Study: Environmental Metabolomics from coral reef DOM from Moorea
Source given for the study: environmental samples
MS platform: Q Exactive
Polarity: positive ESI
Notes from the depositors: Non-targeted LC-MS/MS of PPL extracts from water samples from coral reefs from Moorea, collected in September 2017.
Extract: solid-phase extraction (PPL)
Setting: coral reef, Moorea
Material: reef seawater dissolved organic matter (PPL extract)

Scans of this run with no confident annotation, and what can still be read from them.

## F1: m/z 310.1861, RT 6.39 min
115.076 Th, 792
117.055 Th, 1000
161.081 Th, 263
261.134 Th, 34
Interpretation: By mass alone: 161.081 C7H13O4+, 117.055 C5H9O3+, 115.076 C6H11O2+.

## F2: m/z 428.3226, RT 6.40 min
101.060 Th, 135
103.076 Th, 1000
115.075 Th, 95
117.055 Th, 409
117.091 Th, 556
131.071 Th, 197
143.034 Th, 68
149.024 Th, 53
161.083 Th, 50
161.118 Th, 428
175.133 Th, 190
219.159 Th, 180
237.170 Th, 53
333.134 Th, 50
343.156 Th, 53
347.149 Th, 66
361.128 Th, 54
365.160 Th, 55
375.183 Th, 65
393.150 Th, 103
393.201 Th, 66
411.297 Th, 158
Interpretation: By mass alone: 161.118 C8H17O3+, 117.091 C6H13O2+, 103.076 C5H11O2+.

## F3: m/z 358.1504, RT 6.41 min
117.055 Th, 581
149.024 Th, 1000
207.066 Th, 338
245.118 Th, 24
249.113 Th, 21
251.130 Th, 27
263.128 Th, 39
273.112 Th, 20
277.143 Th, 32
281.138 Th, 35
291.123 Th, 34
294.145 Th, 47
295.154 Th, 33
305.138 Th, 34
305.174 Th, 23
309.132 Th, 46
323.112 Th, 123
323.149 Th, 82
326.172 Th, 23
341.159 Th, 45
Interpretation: By mass alone: 117.055 C5H9O3+.

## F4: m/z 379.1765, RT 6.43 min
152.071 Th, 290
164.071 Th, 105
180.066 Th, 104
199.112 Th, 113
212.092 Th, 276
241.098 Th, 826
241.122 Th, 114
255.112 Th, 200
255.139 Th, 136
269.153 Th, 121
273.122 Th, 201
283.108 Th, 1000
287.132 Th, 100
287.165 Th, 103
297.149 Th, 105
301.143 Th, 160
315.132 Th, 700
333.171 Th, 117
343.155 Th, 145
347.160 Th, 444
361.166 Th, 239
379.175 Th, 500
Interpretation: By mass alone: 152.071 C8H10NO2+.

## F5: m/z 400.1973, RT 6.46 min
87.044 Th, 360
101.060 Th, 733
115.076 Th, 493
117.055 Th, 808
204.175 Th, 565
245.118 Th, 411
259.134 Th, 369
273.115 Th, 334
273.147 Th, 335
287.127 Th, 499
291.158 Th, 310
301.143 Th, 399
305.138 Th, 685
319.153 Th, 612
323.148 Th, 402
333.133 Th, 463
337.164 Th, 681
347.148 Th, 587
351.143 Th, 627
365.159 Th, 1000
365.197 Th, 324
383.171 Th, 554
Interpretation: By mass alone: 117.055 C5H9O3+, 115.076 C6H11O2+, 101.060 C5H9O2+.

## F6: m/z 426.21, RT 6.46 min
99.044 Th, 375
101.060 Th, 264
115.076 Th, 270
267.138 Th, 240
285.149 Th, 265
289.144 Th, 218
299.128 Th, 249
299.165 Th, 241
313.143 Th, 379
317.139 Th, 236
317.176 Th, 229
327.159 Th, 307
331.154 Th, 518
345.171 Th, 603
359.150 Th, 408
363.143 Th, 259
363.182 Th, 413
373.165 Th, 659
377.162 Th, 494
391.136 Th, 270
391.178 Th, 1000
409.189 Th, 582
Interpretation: By mass alone: 115.076 C6H11O2+, 101.060 C5H9O2+, 99.044 C5H7O2+.

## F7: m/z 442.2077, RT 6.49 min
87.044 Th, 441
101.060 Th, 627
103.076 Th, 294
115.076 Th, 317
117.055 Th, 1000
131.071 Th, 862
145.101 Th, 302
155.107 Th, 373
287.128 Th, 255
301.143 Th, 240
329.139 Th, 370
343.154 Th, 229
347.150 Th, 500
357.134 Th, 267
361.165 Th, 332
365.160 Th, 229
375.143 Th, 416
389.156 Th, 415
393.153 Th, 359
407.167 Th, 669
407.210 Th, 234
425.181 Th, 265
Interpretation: By mass alone: 131.071 C6H11O3+, 117.055 C5H9O3+, 101.060 C5H9O2+.

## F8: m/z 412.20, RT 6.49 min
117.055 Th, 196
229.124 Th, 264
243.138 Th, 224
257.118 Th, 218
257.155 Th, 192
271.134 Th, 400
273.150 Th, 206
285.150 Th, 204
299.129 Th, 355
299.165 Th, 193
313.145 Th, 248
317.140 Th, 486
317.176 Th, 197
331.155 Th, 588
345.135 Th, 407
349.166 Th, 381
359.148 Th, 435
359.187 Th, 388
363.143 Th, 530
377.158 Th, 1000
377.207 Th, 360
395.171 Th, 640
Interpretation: By mass alone: 117.055 C5H9O3+.

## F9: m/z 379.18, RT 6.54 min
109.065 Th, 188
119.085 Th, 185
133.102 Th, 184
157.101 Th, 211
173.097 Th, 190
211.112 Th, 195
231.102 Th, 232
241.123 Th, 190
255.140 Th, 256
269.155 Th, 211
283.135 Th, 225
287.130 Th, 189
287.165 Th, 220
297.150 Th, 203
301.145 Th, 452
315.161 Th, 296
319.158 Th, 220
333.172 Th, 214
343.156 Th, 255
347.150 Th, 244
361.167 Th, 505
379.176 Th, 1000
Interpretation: Probably not a sample metabolite as such: calcium adduct ion, CaC16H34NO4Cl+. Estimated probability 0.55.

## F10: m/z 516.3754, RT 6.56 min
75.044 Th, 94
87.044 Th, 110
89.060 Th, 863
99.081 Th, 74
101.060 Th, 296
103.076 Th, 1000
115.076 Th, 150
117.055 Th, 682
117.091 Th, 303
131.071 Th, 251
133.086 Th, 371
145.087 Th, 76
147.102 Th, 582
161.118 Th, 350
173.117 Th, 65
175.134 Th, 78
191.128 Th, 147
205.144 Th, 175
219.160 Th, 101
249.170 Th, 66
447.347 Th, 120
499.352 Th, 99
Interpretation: By mass alone: 117.055 C5H9O3+, 103.076 C5H11O2+, 89.060 C4H9O2+.

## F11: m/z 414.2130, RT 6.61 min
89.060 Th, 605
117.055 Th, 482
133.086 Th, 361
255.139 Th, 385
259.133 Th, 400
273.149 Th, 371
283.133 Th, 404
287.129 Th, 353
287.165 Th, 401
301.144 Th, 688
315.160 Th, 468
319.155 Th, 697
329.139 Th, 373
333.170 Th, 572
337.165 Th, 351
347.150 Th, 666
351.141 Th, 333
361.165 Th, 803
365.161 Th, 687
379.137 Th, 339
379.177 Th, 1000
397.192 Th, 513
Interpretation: By mass alone: 133.086 C6H13O3+, 117.055 C5H9O3+, 89.060 C4H9O2+.

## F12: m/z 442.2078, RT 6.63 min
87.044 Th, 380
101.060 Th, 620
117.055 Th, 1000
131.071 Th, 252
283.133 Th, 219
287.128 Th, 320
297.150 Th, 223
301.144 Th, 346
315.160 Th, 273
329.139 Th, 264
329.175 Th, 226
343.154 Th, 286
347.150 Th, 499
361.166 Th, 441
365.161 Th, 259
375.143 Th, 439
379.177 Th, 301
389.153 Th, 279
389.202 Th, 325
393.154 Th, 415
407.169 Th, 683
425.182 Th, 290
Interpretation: By mass alone: 117.055 C5H9O3+, 101.060 C5H9O2+, 87.044 C4H7O2+.

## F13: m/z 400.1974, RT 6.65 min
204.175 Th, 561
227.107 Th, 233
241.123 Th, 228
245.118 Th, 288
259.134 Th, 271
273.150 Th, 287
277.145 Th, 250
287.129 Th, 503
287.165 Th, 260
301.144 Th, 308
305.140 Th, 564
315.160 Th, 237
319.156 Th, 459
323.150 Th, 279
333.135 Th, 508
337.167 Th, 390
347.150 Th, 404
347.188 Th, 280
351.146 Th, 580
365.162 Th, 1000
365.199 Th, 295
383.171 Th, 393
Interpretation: Unknown.

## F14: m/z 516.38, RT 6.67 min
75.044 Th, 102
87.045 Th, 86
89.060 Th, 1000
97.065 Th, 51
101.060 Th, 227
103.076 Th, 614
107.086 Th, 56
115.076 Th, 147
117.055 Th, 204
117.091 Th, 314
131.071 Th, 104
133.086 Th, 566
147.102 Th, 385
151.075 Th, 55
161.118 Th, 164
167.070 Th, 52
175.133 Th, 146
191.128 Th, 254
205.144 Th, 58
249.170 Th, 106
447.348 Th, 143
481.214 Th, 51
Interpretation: By mass alone: 133.086 C6H13O3+, 103.076 C5H11O2+, 89.060 C4H9O2+.

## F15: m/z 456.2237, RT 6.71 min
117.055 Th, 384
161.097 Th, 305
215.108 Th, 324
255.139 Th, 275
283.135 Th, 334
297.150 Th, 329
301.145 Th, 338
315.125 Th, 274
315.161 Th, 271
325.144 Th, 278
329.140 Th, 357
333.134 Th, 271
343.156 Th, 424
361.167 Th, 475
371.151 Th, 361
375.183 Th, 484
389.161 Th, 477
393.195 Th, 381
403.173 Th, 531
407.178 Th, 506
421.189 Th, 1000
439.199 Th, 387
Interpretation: By mass alone: 117.055 C5H9O3+.
